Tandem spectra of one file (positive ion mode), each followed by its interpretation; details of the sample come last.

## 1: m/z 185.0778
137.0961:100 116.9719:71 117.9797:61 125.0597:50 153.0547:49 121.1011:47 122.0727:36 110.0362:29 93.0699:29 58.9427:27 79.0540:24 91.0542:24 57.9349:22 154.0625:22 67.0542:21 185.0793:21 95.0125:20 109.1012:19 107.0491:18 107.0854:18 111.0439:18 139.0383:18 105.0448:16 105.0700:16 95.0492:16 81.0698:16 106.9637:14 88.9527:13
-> Fragments with one fitting formula: 111.0439 C6H7O2+. The spectrum may be mixed. Retention time: 4.2 min. CE 60.

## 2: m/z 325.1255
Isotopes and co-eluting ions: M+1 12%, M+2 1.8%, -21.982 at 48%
325.1259:100[C14H22NaO7+ (precursor)] 250.0814:60[C11H15NaO5+•] 189.0526:8[C9H10NaO3+] 95.0494:5[C6H7O+] 150.9001:4 115.0542:4[C9H7+] 268.0116:4 155.0468:4 88.0318:4
-> Best ion formula, uncertain: C14H22NaO7+. This scan alone may not settle the call. Retention time: 4.2 min. CE 60.

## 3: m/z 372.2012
177.0545:100[C10H9O3+] 56.0496:66[C3H6N+] 123.0440:48[C7H7O2+] 165.0546:32[C9H9O3+] 220.0966:27 329.1017:20 147.0439:20[C9H7O2+] 91.0540:17[C7H7+] 149.0596:17[C9H9O2+] 119.0491:13[C8H7O+] 68.9970:12[C3HO2+] 121.0646:9[C8H9O+] 105.0446:8 95.0490:8[C6H7O+] 178.0576:6 135.0442:6[C8H7O2+] 103.0542:6[C8H7+] 107.0490:6[C7H7O+] 79.0541:5[C6H7+] 93.0699:5[C7H9+] 69.0333:4[C4H5O+] 77.0385:4[C6H5+] 81.0698:3 81.0334:3 207.0652:3 105.0335:3 124.0474:3 161.0597:3
-> Best ion formula, uncertain: C18H30NO7+. The spectrum may be mixed. Retention time: 4.2 min. CE 60.

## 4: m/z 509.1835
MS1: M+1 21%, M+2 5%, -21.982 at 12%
509.1839:100[C19H34NaO14+ (precursor)] 449.1627:4[C17H30NaO12+] 379.1209:3[C13H24NaO11+] 337.1093:1[C11H22NaO10+] 450.1669:1 319.1003:1[C11H20NaO9+]
-> Best ion formula, uncertain: C19H34NaO14+. Retention time: 4.3 min. CE 60.

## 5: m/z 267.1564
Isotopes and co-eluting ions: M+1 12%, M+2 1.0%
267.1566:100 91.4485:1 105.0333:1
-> Ion formula C13H24NaO4+; adduct and structure open. Another ion of the same compound would help confirm this. Retention time: 4.3 min. CE 60.

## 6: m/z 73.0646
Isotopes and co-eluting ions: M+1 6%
55.0544:100[C4H7+] 73.0647:73[C4H9O+ (precursor)] 58.0414:11 53.0388:5
-> Likely formula C4H8O ([M+H]+, ion C4H9O+). Retention time: 4.3 min. CE 60.
Ranked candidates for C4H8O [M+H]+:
30% Butanone, CCC(C)=O
11% 2-methylpropanal, CC(C)C=O
59% not listed

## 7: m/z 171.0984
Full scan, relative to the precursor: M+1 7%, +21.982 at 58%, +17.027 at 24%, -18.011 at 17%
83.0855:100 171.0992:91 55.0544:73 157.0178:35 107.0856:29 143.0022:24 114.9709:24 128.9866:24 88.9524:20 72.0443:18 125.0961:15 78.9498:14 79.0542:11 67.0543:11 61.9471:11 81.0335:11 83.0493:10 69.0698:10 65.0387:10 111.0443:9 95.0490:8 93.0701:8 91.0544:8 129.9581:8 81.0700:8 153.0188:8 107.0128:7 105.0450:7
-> Fragments with one fitting formula: 95.0490 C6H7O+. Retention time: 4.3 min. CE 60.

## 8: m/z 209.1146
83.0490:100[C5H7O+] 55.0543:89[C4H7+] 95.0491:83[C6H7O+] 167.1429:74 209.1147:67[C10H18NaO3+ (precursor)] 121.1011:65[C9H13+] 83.0854:56[C6H11+] 93.0698:52[C7H9+] 107.0855:51[C8H11+] 151.1117:51[C10H15O+] 91.0541:49[C7H7+] 109.0647:46[C7H9O+] 81.0698:39[C6H9+] 79.0542:39[C6H7+] 109.1011:36[C8H13+] 67.0541:36[C5H7+] 105.0698:31[C8H9+] 95.0855:27[C7H11+] 133.1010:26[C10H13+] 69.0698:22[C5H9+] 125.0960:19[C8H13O+] 97.0647:18[C6H9O+] 111.0804:18[C7H11O+] 105.0446:15 121.0645:15[C8H9O+] 153.0907:15[C9H13O2+] 123.1167:13[C9H15+] 69.0333:13[C4H5O+]
-> Likely formula C10H18O3 ([M+Na]+, ion C10H18NaO3+). The spectrum may be mixed. Retention time: 4.3 min. CE 60.

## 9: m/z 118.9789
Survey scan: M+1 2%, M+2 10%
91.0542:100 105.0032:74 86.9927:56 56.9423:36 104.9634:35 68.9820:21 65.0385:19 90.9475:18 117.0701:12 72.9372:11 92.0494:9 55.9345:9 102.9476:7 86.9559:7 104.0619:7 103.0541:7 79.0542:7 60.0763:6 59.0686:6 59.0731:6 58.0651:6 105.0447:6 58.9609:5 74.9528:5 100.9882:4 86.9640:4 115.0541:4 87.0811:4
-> Mass differences fit C2H4 to 90.9475, C2H6O to 72.9372. Retention time: 4.3 min. CE 60.

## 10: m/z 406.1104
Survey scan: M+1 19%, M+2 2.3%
244.0581:100[C11H11NNaO4+] 406.1120:31[C17H21NNaO9+ (precursor)] 198.0520:11[C10H9NNaO2+] 95.0493:6[C6H7O+] 245.0616:6 270.1046:5 93.0699:5[C7H9+] 121.1007:4[C9H13+] 91.0542:4[C7H7+] 179.8275:4 97.0192:3 107.0854:3 89.1166:3 58.0513:2
-> Likely formula C17H21NO9 ([M+Na]+, ion C17H21NNaO9+). Retention time: 4.4 min. CE 60.

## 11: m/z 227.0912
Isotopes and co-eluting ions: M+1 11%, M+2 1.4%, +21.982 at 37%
181.0493:100[C9H9O4+] 140.0467:51[C7H8O3+•] 155.0701:43[C8H11O3+] 73.0283:37[C3H5O2+] 65.0385:28[C5H5+] 95.0490:17[C6H7O+] 209.0807:17[C11H13O4+] 82.0412:15 85.0283:13[C4H5O2+] 125.0232:12[C6H5O3+] 110.0361:12[C6H6O2+•] 171.0650:11[C8H11O4+] 108.0204:10[C6H4O2+•] 67.0541:9[C5H7+] 153.0546:9[C8H9O3+] 123.0439:8[C7H7O2+] 91.0541:8[C7H7+] 123.0075:7 105.0446:7 138.0310:6 97.0647:6[C6H9O+] 227.0911:6[C11H15O5+ (precursor)] 93.0334:5[C6H5O+] 97.0283:4[C5H5O2+] 125.0596:4[C7H9O2+] 181.0831:4 79.0541:3 77.0384:3
-> Tentatively COc1cc(C(=O)CCO)cc(OC)c1O (C11H14O5, [M+H]+). Likely class: Organooxygen compounds. Retention time: 4.4 min. CE 60.
Ranked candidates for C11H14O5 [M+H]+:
57% COc1cc(C(=O)CCO)cc(OC)c1O
43% not listed

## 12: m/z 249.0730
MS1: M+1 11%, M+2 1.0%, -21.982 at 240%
249.0728:100[C11H14NaO5+ (precursor)] 129.0701:59[C10H9+] 141.0697:50 115.0544:48[C9H7+] 128.0622:43[C10H8+•] 145.0648:41[C10H9O+] 131.0493:27[C9H7O+] 234.9505:25 91.0542:25[C7H7+] 215.0553:24 157.0657:24[C11H9O+] 187.0761:24 199.8822:22 202.2105:21 131.0856:20[C10H11+] 94.0938:20 116.1006:20
-> Tentatively COc1cc(C(=O)CCO)cc(OC)c1O (C11H14O5, [M+Na]+). Another ion of the same compound would help confirm this. Retention time: 4.5 min. CE 60.

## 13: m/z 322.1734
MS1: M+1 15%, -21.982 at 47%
276.1683:100[C13H23N3NaO2+] 322.1742:76[C14H25N3NaO4+ (precursor)] 295.1629:39[C13H24N2NaO4+] 294.1785:23[C13H25N3NaO3+] 241.1049:3 221.8323:3 152.9477:3 61.0604:3
-> Likely formula C14H25N3O4 ([M+Na]+, ion C14H25N3NaO4+). Retention time: 4.5 min. CE 60.

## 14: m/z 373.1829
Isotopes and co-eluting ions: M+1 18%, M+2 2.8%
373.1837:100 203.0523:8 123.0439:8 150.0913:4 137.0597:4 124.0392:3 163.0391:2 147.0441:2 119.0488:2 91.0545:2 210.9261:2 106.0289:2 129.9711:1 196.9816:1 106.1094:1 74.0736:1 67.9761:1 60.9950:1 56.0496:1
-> Fragments with one fitting formula: 150.0913 C9H12NO+, 137.0597 C8H9O2+, 124.0392 C6H6NO2+, 123.0439 C7H7O2+, 119.0488 C8H7O+, 91.0545 C7H7+, 56.0496 C3H6N+. Possible markers: 91.0545 (benzyl or tropylium). Retention time: 4.5 min. CE 60.

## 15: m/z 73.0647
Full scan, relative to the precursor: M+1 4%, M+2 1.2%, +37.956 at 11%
55.0544:100[C4H7+] 73.0647:66[C4H9O+ (precursor)] 58.0414:12 53.0388:5
-> Likely formula C4H8O ([M+H]+, ion C4H9O+). Likely class: Organooxygen compounds. Retention time: 4.5 min. CE 60.
Ranked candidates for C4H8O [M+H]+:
30% Butanone, CCC(C)=O
11% 2-methylpropanal, CC(C)C=O
59% not listed

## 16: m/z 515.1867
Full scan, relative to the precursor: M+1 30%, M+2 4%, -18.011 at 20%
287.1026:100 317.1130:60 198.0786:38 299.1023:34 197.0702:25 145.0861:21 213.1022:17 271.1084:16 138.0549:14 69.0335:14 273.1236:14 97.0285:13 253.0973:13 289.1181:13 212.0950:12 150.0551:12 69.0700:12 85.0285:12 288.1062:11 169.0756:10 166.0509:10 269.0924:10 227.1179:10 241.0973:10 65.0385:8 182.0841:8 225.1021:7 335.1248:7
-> Fragments with one fitting formula: 145.0861 C7H13O3+, 138.0549 C7H8NO2+, 97.0285 C5H5O2+, 85.0285 C4H5O2+, 69.0700 C5H9+, 69.0335 C4H5O+, 65.0385 C5H5+. Retention time: 4.6 min. CE 60.

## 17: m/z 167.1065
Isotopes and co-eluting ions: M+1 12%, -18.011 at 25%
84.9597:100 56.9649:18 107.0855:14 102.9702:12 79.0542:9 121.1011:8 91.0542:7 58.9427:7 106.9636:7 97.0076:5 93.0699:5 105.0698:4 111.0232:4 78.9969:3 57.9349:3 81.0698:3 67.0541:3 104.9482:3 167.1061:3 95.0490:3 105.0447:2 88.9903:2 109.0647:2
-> Likely formula C10H14O2 ([M+H]+, ion C10H15O2+). Some main peaks are unassigned, so the spectrum may be mixed. Retention time: 4.6 min. CE 60.

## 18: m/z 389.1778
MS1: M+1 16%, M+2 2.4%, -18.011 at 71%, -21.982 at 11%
389.1780:100[C16H30NaO9+ (precursor)] 227.1249:2[C10H20NaO4+] 144.0407:2 57.0700:1[C4H9+] 91.0540:1[C7H7+] 119.0846:1[C9H11+] 88.9097:1 64.9493:1 59.0368:1
-> Ion formula C16H30NaO9+; adduct and structure open. This scan alone may not settle the call. Retention time: 4.6 min. CE 60.
Ranked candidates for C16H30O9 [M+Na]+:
10% C=C(CCC(O)C(C)(C)OC1OC(CO)C(O)C(O)C1O)C(O)CO
6% CC(C)C(=O)CC(COC1OC(CO)C(O)C(O)C1O)C(O)C(C)O
4% 3-O-mannosyl-3,5-dihydrodecanoic acid, CCCCCC(O)CC(CC(=O)O)OC1OC(CO)C(O)C(O)C1O
80% not listed

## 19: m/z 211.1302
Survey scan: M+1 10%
211.1304:100[C10H20NaO3+ (precursor)] 99.0804:68[C6H11O+] 95.0491:39[C6H7O+] 95.0855:35[C7H11+] 109.1011:35[C8H13+] 67.0542:34[C5H7+] 155.1068:26[C9H15O2+] 81.0698:25[C6H9+] 91.0542:22[C7H7+] 55.0544:20[C4H7+] 93.0697:17[C7H9+] 79.0542:16[C6H7+] 83.0853:16[C6H11+] 137.0959:15[C9H13O+] 193.1585:12 107.0852:11[C8H11+] 71.0490:11[C4H7O+] 135.1166:10[C10H15+] 119.0854:10[C9H11+] 99.0442:10[C5H7O2+] 69.0698:10[C5H9+] 167.0705:8 105.0699:8[C8H9+] 175.1484:7 121.1011:7[C9H13+] 133.1011:7[C10H13+] 153.0547:6 65.0386:6[C5H5+]
-> Best ion formula, uncertain: C10H20NaO3+. This scan alone may not settle the call. Retention time: 4.6 min. CE 60.

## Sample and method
Sample origin: Quercus ilex
Acquired on: Thermo Q Exactive Orbitrap
Material: leaf
Time: day 12
Treatment: combined stress (P. cinnamomi inoculation plus drought)
Method: positive mode
Sample: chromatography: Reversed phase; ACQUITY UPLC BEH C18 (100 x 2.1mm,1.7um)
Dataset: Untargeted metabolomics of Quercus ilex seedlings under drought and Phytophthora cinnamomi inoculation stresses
